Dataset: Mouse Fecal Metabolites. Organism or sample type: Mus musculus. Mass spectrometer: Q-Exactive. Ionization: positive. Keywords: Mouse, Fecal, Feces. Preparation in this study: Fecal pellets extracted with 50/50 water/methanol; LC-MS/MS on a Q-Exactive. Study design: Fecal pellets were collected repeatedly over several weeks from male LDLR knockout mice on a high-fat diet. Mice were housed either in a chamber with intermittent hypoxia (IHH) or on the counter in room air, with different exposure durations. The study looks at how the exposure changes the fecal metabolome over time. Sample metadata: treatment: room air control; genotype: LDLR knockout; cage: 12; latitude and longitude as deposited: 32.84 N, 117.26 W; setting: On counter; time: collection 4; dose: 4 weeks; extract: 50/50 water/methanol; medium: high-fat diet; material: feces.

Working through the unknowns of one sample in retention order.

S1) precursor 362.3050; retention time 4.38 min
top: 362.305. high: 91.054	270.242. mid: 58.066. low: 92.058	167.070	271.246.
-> Likely C[N+](C)(CCCCCCCCCCCCCC(=O)O)Cc1ccccc1 or a close isomer (C23H40NO2, [M]+). (p = 0.77).
Peaks:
  362.305 precursor
  270.242 C16H32NO2+ loss of C7H8
  91.054 C7H7+
  58.066 C3H8N+
Possible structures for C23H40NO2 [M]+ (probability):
  C[N+](C)(CCCCCCCCCCCCCC(=O)O)Cc1ccccc1, p=0.77
  none of these, p=0.23

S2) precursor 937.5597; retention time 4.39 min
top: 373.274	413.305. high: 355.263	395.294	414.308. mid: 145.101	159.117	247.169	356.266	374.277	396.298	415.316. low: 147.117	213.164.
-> Fragments with one fitting formula: 159.117 C12H15+, 145.101 C11H13+.

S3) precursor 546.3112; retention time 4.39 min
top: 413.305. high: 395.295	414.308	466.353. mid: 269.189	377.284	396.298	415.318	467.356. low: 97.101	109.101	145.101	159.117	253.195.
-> Tentative composition C27H48NO8S+. A better scan would help confirm this. (p = 0.74).
Peaks:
  466.353 C27H48NO5+ loss of SO3
  413.305 C24H45O3S+ loss of C3H3NO5
  395.295 C24H43O2S+ loss of C3H5NO6
  377.284 C24H41OS+ loss of C3H7NO7
  269.189 C19H25O+
  159.117 C12H15+
  145.101 C11H13+

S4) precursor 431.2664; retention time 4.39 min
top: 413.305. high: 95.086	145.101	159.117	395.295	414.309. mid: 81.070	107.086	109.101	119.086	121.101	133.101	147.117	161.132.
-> Fragments with one fitting formula: 161.132 C12H17+, 159.117 C12H15+, 147.117 C11H15+, 145.101 C11H13+, 133.101 C10H13+, 121.101 C9H13+, 119.086 C9H11+, 109.101 C8H13+, 107.086 C8H11+, 95.086 C7H11+, 81.070 C6H9+.

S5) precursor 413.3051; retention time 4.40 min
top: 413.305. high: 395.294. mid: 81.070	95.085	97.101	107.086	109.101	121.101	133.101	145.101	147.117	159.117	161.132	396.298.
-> C27H41O3+; most likely C27H44O5 as [M+H-2H2O]+. No structure assigned. (p = 0.71).
Peaks:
  413.305 precursor
  395.294 C27H39O2+ loss of H2O
  161.132 C12H17+
  159.117 C12H15+
  147.117 C11H15+
  145.101 C11H13+
  133.101 C10H13+
  121.101 C9H13+
  109.101 C8H13+
  107.086 C8H11+
  97.101 C7H13+
  95.085 C7H11+
  81.070 C6H9+

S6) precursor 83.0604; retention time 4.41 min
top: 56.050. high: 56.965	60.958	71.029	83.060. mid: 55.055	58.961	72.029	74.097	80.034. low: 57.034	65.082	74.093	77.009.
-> The ion is C4H7N2+. A better scan would help confirm this.

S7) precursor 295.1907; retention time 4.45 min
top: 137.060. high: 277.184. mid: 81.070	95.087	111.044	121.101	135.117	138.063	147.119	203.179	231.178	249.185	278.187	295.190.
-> C17H27O4+; most likely C17H26O4 as [M+H]+. No structure assigned. (p = 0.83).
Peaks:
  295.190 precursor
  249.185 C16H25O2+ loss of CH2O2
  203.179 C15H23+ loss of C2H4O4
  137.060 C8H9O2+ loss of C9H18O2
  135.117 C10H15+ loss of C7H12O4
  121.101 C9H13+ loss of C8H14O4
  111.044 C6H7O2+ loss of C11H20O2
  95.087 C7H11+
  81.070 C6H9+

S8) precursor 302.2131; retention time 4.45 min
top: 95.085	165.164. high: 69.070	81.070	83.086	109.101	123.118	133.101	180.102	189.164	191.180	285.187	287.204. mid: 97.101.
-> Tentative formulas, best first: C16H32NO2S+ 0.24; C19H28NO2+ 0.16. Losses from the precursor: NH3 to 285.187. Fragments with one fitting formula: 165.164 C12H21+, 133.101 C10H13+, 109.101 C8H13+, 97.101 C7H13+, 95.085 C7H11+, 83.086 C6H11+, 81.070 C6H9+, 69.070 C5H9+.

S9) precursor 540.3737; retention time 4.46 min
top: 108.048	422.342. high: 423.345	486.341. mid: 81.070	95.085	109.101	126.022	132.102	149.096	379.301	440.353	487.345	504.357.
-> Tentative composition C30H54NO5S+. (p = 0.50).
Peaks:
  486.341 C30H48NO2S+ loss of 3 H2O
  149.096 C10H13O+
  132.102 C6H14NO2+
  126.022 C2H8NO3S+
  109.101 C8H13+
  108.048 C3H10NOS+
  95.085 C7H11+
  81.070 C6H9+

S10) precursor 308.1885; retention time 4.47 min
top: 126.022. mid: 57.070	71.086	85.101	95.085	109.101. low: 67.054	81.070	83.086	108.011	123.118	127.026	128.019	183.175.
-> C14H30NO4S+; most likely C14H29NO4S as [M+H]+. No structure assigned. (p = 0.99).
Peaks:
  126.022 C2H8NO3S+ loss of C12H22O
  109.101 C8H13+ loss of C6H17NO4S
  95.085 C7H11+
  85.101 C6H13+
  83.086 C6H11+
  81.070 C6H9+
  71.086 C5H11+
  57.070 C4H9+
Possible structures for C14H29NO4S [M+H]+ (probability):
  Tau-C12:0, CCCCCCCCCCCC(=O)NCCS(=O)(=O)O, p=0.20
  none of these, p=0.80

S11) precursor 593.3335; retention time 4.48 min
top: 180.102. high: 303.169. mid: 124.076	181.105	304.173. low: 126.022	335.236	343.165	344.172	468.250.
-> [M+H]+ of C33H44N4O6; best candidate, uncertain: Urobilinogen, CCC1=C(C)C(Cc2[nH]c(Cc3[nH]c(CC4NC(=O)C(C)=C4CC)c(C)c3CCC(=O)O)c(CCC(=O)O)c2C)NC1=O. Likely class: Tetrapyrroles and derivatives. (p = 0.65).
Peaks:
  303.169 C17H23N2O3+
  180.102 C10H14NO2+
  124.076 C7H10NO+
Possible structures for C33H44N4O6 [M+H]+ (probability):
  Urobilinogen, CCC1=C(C)C(Cc2[nH]c(Cc3[nH]c(CC4NC(=O)C(C)=C4CC)c(C)c3CCC(=O)O)c(CCC(=O)O)c2C)NC1=O, p=0.65
  CCC1=C(C)C(Cc2[nH]c(Cc3[nH]c(CC4NC(=O)C(CC)=C4C)c(C)c3CCC(=O)O)c(CCC(=O)O)c2C)NC1=O, p=0.06
  none of these, p=0.29

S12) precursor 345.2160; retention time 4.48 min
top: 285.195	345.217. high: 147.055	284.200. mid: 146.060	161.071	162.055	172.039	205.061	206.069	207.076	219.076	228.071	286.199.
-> C20H29N2O3+; most likely C20H28N2O3 as [M+H]+. No structure assigned. (p = 0.85).
Peaks:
  345.217 precursor
  285.195 C18H25N2O+ loss of C2H4O2
  284.200 C19H26NO+ loss of CH3NO2
  219.076 C11H11N2O3+ loss of C9H18
  207.076 C10H11N2O3+ loss of C10H18
  205.061 C10H9N2O3+ loss of C10H20
  172.039 C10H6NO2+ loss of C10H23NO
  162.055 C9H8NO2+ loss of C11H21NO
  161.071 C9H9N2O+ loss of C11H20O2
  147.055 C8H7N2O+ loss of C12H22O2
  146.060 C9H8NO+ loss of C11H21NO2

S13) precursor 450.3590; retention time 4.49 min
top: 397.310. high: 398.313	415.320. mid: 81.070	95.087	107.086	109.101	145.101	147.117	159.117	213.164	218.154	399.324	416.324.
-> C27H48NO4+; most likely C27H44O4 as [M+NH4]+. No structure assigned. Likely class: Steroids and steroid derivatives. (p = 0.89).
Peaks:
  415.320 C27H43O3+ loss of H2O + NH3
  397.310 C27H41O2+ loss of 2 H2O + NH3
  218.154 C14H20NO+
  213.164 C16H21+
  159.117 C12H15+
  147.117 C11H15+
  145.101 C11H13+
  109.101 C8H13+
  107.086 C8H11+
  95.087 C7H11+
  81.070 C6H9+
Possible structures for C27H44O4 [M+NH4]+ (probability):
  3beta,7alpha-Dihydroxy-5-cholestenoate, CC(CCCC(C)C1CCC2C3C(O)C=C4CC(O)CCC4(C)C3CCC12C)C(=O)O, p=0.17
  CC(CCCC(C)C1CCC2C3=CCC4CC(O)CCC4(C)C3CC(O)C21C)C(=O)O (in silico), p=0.03
  none of these, p=0.80

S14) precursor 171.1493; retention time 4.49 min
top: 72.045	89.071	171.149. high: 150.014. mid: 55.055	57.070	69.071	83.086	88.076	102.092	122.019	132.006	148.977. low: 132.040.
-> [M+H]+ of C9H18N2O; best candidate, uncertain: 3-Cyclohexyl-1,1-dimethylurea, CN(C)C(=O)NC1CCCCC1. (p = 0.62).
Peaks:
  171.149 precursor
  102.092 C5H12NO+ loss of C4H7N
  89.071 C3H9N2O+ loss of C6H10
  88.076 C4H10NO+ loss of C5H9N
  83.086 C6H11+ loss of C3H8N2O
  72.045 C3H6NO+ loss of C6H13N
  69.071 C5H9+ loss of C4H10N2O
  57.070 C4H9+ loss of C5H10N2O
  55.055 C4H7+ loss of C5H12N2O
Possible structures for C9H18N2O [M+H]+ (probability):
  3-Cyclohexyl-1,1-dimethylurea, CN(C)C(=O)NC1CCCCC1, p=0.62
  none of these, p=0.38

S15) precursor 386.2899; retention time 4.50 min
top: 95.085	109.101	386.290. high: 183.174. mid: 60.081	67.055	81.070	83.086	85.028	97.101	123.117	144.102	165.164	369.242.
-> C21H40NO5+; most likely C21H39NO5 as [M+H]+. No structure assigned. (p = 0.83).
Peaks:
  386.290 precursor
  183.174 C12H23O+
  165.164 C12H21+
  144.102 C7H14NO2+
  123.117 C9H15+
  109.101 C8H13+
  97.101 C7H13+
  95.085 C7H11+
  85.028 C4H5O2+
  83.086 C6H11+
  81.070 C6H9+
  67.055 C5H7+
  60.081 C3H10N+

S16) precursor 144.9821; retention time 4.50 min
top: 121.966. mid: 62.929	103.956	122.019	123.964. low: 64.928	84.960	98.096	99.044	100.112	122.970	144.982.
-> Reads as inorganic or metal-containing ion. (p = 0.80)

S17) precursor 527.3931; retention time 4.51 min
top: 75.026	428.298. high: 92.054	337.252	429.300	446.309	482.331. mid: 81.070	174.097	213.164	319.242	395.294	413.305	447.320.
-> Fragments with one fitting formula: 81.070 C6H9+.

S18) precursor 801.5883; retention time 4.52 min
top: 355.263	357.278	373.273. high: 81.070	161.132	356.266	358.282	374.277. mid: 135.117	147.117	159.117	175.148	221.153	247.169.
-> Fragments with one fitting formula: 161.132 C12H17+, 159.117 C12H15+, 147.117 C11H15+, 135.117 C10H15+, 81.070 C6H9+.

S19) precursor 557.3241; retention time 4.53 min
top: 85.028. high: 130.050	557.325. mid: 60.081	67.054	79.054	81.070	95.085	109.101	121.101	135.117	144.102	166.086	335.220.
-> Fragments with one fitting formula: 135.117 C10H15+, 130.050 C5H8NO3+, 121.101 C9H13+, 109.101 C8H13+, 95.085 C7H11+, 85.028 C4H5O2+, 81.070 C6H9+, 79.054 C6H7+, 67.054 C5H7+, 60.081 C3H10N+. Commonly read as 85.028 (the acylcarnitine marker), though other structures fit.

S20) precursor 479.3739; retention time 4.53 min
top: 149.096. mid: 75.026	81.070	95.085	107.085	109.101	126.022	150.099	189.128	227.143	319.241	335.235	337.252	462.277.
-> Tentative composition C29H51O5+. The call may need more than this one scan. (p = 0.63).
Peaks:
  227.143 C16H19O+
  189.128 C13H17O+
  149.096 C10H13O+
  109.101 C8H13+
  107.085 C8H11+
  95.085 C7H11+
  81.070 C6H9+
Possible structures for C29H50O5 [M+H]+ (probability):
  Cc1c(C)c2c(c(C)c1O)CCC(C)(CCCC(C)CCCC(C)(O)CCC(O)C(C)(C)O)O2, p=0.16
  CCC(O)C(O)CCC(C)(O)CCCC(C)CCCC1(C)CCc2c(C)c(O)c(C)c(C)c2O1, p=0.04
  Cc1c(C)c2c(c(C)c1O)CCC(C)(CCCC(CO)CCCC(CO)CCCC(C)CO)O2, p=0.03
  none of these, p=0.77

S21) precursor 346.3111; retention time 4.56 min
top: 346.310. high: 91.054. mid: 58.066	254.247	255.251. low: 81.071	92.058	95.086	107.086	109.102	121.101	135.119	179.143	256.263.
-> [M]+ of C23H40NO; a weak lead is CC(=O)CCCCCCCCCCCC[N+](C)(C)Cc1ccccc1 or something close to it. Likely class: Benzene and substituted derivatives. (p = 0.69).
Peaks:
  346.310 precursor
  256.263 C16H34NO+ loss of C7H6
  254.247 C16H32NO+ loss of C7H8
  179.143 C12H19O+ loss of C11H21N
  121.101 C9H13+
  109.102 C8H13+
  107.086 C8H11+
  95.086 C7H11+
  91.054 C7H7+
  81.071 C6H9+
  58.066 C3H8N+
Possible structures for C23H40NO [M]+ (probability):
  CC(=O)CCCCCCCCCCCC[N+](C)(C)Cc1ccccc1, p=0.69
  none of these, p=0.31

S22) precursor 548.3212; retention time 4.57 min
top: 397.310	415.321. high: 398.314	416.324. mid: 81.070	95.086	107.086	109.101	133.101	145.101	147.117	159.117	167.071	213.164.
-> C27H50NO8S+; most likely C27H46O8S as [M+NH4]+. No structure assigned. Likely class: Steroids and steroid derivatives. (p = 0.89).
Peaks:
  415.321 C24H47O3S+ loss of C3H3NO5
  397.310 C24H45O2S+ loss of C3H5NO6
  213.164 C16H21+
  167.071 C9H11O3+
  159.117 C12H15+
  147.117 C11H15+
  145.101 C11H13+
  133.101 C10H13+
  109.101 C8H13+
  107.086 C8H11+
  95.086 C7H11+
  81.070 C6H9+
Possible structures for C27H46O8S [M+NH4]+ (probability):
  CC(CCCC(C)C1CCC2C3C(O)CC4CC(OS(=O)(=O)O)CCC4(C)C3CC(O)C12C)C(=O)O (in silico), p=0.10
  none of these, p=0.90

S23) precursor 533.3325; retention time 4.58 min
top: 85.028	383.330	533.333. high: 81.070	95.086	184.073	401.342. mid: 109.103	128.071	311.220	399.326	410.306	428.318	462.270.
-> Fragments with one fitting formula: 109.103 C8H13+, 95.086 C7H11+, 85.028 C4H5O2+, 81.070 C6H9+.

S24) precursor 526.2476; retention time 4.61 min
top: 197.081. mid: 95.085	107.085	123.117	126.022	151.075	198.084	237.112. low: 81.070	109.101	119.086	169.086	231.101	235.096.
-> Fragments with one fitting formula: 123.117 C9H15+, 107.085 C8H11+, 95.085 C7H11+.

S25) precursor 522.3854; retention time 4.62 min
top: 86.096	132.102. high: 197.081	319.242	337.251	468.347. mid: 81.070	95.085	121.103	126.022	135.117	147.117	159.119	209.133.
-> Fragments with one fitting formula: 147.117 C11H15+, 135.117 C10H15+, 95.085 C7H11+, 86.096 C5H12N+, 81.070 C6H9+. Commonly read as 86.096 (leucine or isoleucine immonium), though other structures fit.

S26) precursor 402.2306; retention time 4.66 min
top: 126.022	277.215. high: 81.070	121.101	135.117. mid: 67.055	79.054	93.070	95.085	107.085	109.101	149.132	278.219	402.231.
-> Tentatively the lipid FA 18:3;O amide of taurine (C20H35NO5S, [M+H]+). (p = 0.62).
Peaks:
  402.231 precursor
  277.215 C18H29O2+ loss of C2H7NO3S
  149.132 C11H17+
  135.117 C10H15+
  126.022 C2H8NO3S+
  121.101 C9H13+
  109.101 C8H13+
  107.085 C8H11+
  95.085 C7H11+
  93.070 C7H9+
  81.070 C6H9+
  79.054 C6H7+
  67.055 C5H7+

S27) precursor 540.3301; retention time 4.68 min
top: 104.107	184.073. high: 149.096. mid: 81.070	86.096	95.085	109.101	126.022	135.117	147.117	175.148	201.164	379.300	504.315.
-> Tentative formulas, best first: C25H51NO9P+ 0.24; C32H46NO6+ 0.23. Fragments with one fitting formula: 147.117 C11H15+, 135.117 C10H15+, 109.101 C8H13+, 104.107 C5H14NO+, 95.085 C7H11+, 86.096 C5H12N+, 81.070 C6H9+. Commonly read as 104.107 (choline), though other structures fit.

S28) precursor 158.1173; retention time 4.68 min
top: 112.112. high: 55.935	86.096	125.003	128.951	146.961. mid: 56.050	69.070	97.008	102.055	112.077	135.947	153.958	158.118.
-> C8H16NO2+; most likely C8H15NO2 as [M+H]+. No structure assigned.

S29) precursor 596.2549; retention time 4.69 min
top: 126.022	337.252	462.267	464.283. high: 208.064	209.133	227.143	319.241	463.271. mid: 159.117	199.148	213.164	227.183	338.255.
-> [M+H]+ of C26H45NO10S2; a weak lead is 3-Sulfocholyltaurine, CC(CCC(=O)NCCS(=O)(=O)O)C1CCC2C3C(O)CC4CC(OS(=O)(=O)O)CCC4(C)C3CC(O)C12C or something close to it. (p = 0.52).
Peaks:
  337.252 C24H33O+
  319.241 C24H31+
  227.183 C14H27S+
  227.143 C16H19O+
  213.164 C16H21+
  209.133 C16H17+
  208.064 C7H14NO4S+
  199.148 C15H19+
  159.117 C12H15+
  126.022 C2H8NO3S+
Possible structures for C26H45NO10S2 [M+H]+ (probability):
  3-Sulfocholyltaurine, CC(CCC(=O)NCCS(=O)(=O)O)C1CCC2C3C(O)CC4CC(OS(=O)(=O)O)CCC4(C)C3CC(O)C12C, p=0.18
  CC(CCC(=O)NCCS(=O)(=O)O)C1CCC2C3C(OS(=O)(=O)O)CC4CC(O)CCC4(C)C3CC(O)C12C, p=0.09
  CC(CCC(=O)NCCS(=O)(=O)O)C1CCC2C3C(OS(=O)(=O)O)C(O)C4CC(O)CCC4(C)C3CCC12C, p=0.05
  none of these, p=0.68
